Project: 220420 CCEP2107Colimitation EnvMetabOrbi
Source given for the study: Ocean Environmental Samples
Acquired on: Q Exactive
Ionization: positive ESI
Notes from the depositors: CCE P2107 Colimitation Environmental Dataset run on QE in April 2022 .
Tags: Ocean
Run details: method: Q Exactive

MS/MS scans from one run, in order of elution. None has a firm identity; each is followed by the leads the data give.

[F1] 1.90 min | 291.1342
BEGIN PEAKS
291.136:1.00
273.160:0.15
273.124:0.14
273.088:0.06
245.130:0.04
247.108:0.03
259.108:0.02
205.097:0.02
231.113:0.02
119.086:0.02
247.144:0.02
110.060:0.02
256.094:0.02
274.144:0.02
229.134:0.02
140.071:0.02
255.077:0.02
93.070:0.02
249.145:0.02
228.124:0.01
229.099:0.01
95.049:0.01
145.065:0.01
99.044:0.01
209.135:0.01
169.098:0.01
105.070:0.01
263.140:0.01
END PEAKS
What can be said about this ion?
Tentative composition C15H19N2O4+.
Peak assignments: 93.070 C7H9+ | 95.049 C6H7O+ | 99.044 C5H7O2+ | 105.070 C8H9+ | 110.060 C6H8NO+ | 119.086 C9H11+ | 140.071 C7H10NO2+ | 145.065 C10H9O+ | 169.098 C8H13N2O2+ | 205.097 C11H13N2O2+ | 229.134 C14H17N2O+ | 231.113 C13H15N2O2+ | 247.108 C13H15N2O3+ | 247.144 C14H19N2O2+ | 259.108 C14H15N2O3+ | 263.140 C14H19N2O3+ | 273.124 C15H17N2O3+ | 291.136 C15H19N2O4+ precursor

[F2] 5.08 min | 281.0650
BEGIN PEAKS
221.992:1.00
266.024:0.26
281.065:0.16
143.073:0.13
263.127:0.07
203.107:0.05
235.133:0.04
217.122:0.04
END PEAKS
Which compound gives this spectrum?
Likely formula C13H18BrN2 ([M]+, ion C13H18BrN2+).
Peak assignments: 143.073 C10H9N+• | 221.992 C10H9BrN+ | 281.065 C13H18BrN2+ precursor
Ranked candidates for C13H18BrN2 [M]+: 2-(5-bromo-1H-indol-3-yl)ethyl-trimethylazanium, C[N+](C)(C)CCc1c[nH]c2ccc(Br)cc12: 0.16 | C[N+](C)(C)CCc1c[nH]c2cc(Br)ccc12 (in silico): 0.05 | not listed: 0.79

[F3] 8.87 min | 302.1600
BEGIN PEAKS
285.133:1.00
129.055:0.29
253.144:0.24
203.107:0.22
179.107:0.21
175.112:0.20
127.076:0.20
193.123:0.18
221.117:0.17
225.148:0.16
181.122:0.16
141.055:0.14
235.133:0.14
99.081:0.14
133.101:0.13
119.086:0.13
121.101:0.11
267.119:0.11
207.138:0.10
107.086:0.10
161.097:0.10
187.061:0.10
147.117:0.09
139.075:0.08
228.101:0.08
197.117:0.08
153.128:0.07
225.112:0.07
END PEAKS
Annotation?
Likely formula C14H20O6 ([M+NH4]+, ion C14H24NO6+). A better scan would help confirm this.
Peak assignments: 99.081 C6H11O+ | 107.086 C8H11+ | 119.086 C9H11+ | 121.101 C9H13+ | 127.076 C7H11O2+ | 129.055 C6H9O3+ | 133.101 C10H13+ | 139.075 C8H11O2+ | 141.055 C7H9O3+ | 147.117 C11H15+ | 153.128 C10H17O+ | 161.097 C11H13O+ | 175.112 C12H15O+ | 179.107 C11H15O2+ | 181.122 C11H17O2+ | 187.061 C8H11O5+ | 193.123 C12H17O2+ | 197.117 C11H17O3+ | 203.107 C13H15O2+ | 207.138 C13H19O2+ | 221.117 C13H17O3+ | 225.112 C12H17O4+ | 225.148 C13H21O3+ | 285.133 C14H21O6+

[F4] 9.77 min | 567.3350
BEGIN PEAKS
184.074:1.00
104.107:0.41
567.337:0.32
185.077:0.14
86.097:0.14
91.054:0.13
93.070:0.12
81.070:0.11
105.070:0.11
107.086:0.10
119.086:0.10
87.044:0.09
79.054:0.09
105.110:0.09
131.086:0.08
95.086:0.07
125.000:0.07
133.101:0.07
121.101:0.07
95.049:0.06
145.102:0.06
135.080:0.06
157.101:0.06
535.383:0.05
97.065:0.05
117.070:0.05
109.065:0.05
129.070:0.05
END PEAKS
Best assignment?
Small ions: 157.101 C12H13+, 145.102 C11H13+, 135.080 C9H11O+, 133.101 C10H13+, 131.086 C10H11+, 121.101 C9H13+, 119.086 C9H11+, 107.086 C8H11+, 105.070 C8H9+, 104.107 C5H14NO+, 97.065 C6H9O+, 95.086 C7H11+, 95.049 C6H7O+, 93.070 C7H9+, 91.054 C7H7+, 87.044 C4H7O2+, 86.097 C5H12N+, 81.070 C6H9+, 79.054 C6H7+. Commonly read as 104.107 (choline), though other structures fit. Candidate ion formulas, none certain: C34H48ClN2O3+ (score 0.08, explains 90%). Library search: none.

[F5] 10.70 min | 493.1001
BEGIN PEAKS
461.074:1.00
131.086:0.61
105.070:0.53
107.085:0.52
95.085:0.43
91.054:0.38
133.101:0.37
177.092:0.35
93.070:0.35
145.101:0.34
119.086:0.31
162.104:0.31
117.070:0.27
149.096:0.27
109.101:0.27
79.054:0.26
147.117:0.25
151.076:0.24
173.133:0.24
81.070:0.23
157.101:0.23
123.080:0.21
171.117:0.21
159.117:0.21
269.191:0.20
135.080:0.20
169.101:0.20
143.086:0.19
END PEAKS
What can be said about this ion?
Losses from the precursor: CH4O to 461.074. Small ions: 173.133 C13H17+, 171.117 C13H15+, 169.101 C13H13+, 159.117 C12H15+, 157.101 C12H13+, 151.076 C9H11O2+, 149.096 C10H13O+, 147.117 C11H15+, 145.101 C11H13+, 143.086 C11H11+, 135.080 C9H11O+, 133.101 C10H13+, 131.086 C10H11+, 123.080 C8H11O+, 119.086 C9H11+, 117.070 C9H9+, 109.101 C8H13+, 107.085 C8H11+, 105.070 C8H9+, 95.085 C7H11+, 93.070 C7H9+, 91.054 C7H7+, 81.070 C6H9+, 79.054 C6H7+. Commonly read as 91.054 (benzyl or tropylium), though other structures fit. Candidate ion formulas, none certain: C19H25O13S+ (score 0.28, explains 100%). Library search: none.

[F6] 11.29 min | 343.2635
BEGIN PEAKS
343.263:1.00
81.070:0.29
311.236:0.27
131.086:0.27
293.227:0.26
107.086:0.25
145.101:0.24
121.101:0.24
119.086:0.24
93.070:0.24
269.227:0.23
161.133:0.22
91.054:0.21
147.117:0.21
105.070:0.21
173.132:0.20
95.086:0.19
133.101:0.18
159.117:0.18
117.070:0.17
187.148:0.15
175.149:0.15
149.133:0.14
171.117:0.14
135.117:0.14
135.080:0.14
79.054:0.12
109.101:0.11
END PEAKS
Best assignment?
Tentatively the lipid FA 22:6 methyl ester (C23H34O2, [M+H]+).
Peak assignments: 79.054 C6H7+ | 81.070 C6H9+ | 91.054 C7H7+ | 93.070 C7H9+ | 95.086 C7H11+ | 105.070 C8H9+ | 107.086 C8H11+ | 109.101 C8H13+ | 117.070 C9H9+ | 119.086 C9H11+ | 121.101 C9H13+ | 131.086 C10H11+ | 133.101 C10H13+ | 135.080 C9H11O+ | 135.117 C10H15+ | 145.101 C11H13+ | 147.117 C11H15+ | 149.133 C11H17+ | 159.117 C12H15+ | 161.133 C12H17+ | 171.117 C13H15+ | 173.132 C13H17+ | 175.149 C13H19+ | 187.148 C14H19+ | 269.227 C20H29+ | 293.227 C22H29+ | 343.263 C23H35O2+ precursor

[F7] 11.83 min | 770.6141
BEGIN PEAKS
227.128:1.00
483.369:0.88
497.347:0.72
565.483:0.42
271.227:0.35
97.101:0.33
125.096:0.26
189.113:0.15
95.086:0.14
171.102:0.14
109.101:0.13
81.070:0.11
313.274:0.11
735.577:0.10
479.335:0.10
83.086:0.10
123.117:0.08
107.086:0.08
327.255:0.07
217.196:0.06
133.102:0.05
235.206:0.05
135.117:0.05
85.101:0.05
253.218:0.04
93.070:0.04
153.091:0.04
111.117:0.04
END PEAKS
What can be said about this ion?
Tentative composition C44H84NO9+.
Peak assignments: 81.070 C6H9+ | 83.086 C6H11+ | 85.101 C6H13+ | 93.070 C7H9+ | 95.086 C7H11+ | 97.101 C7H13+ | 107.086 C8H11+ | 109.101 C8H13+ | 111.117 C8H15+ | 123.117 C9H15+ | 125.096 C8H13O+ | 133.102 C10H13+ | 135.117 C10H15+ | 153.091 C9H13O2+ | 171.102 C9H15O3+ | 189.113 C9H17O4+ | 217.196 C16H25+ | 227.128 C12H19O4+ | 235.206 C16H27O+ | 271.227 C16H31O3+ | 313.274 C19H37O3+ | 483.369 C28H51O6+ | 497.347 C28H49O7+ | 565.483 C35H65O5+ | 735.577 C44H79O8+

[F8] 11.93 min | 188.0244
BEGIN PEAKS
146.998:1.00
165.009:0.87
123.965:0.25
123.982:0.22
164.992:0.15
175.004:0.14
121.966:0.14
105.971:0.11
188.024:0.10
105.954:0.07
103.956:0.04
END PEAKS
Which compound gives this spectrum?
Probably not a sample metabolite as such: iron adduct ion, FeC5H12N2O2+.
